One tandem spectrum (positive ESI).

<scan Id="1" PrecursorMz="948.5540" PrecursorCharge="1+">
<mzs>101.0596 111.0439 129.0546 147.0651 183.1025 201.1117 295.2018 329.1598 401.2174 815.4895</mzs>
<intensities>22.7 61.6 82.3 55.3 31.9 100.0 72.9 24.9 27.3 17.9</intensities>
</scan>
Ion formula probably C47H82NO18+. RT = 342 s.
Peaks: 401.2174 C20H33O8+ | 329.1598 C16H25O7+ | 201.1117 C10H17O4+ | 183.1025 C10H15O3+ | 147.0651 C6H11O4+ | 129.0546 C6H9O3+ | 111.0439 C6H7O2+ | 101.0596 C5H9O2+
Structure candidates for C47H78O18 [M+NH4]+, most likely first: Astrasieversianin XVI, CC1OC(OC2C(OC3CCC45CC46CCC4(C)C(C7(C)CCC(C(C)(C)O)O7)C(O)CC4(C)C6CC(OC4OC(CO)C(O)C(O)C4O)C5C3(C)C)OCC(O)C2O)C(O)C(O)C1O 0.20 | not listed 0.80

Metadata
Species named by the depositors: Homo sapiens
Acquired on: Q Exactive
Sample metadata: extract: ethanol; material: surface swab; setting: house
Data set: Homechem LCMS data
Accession: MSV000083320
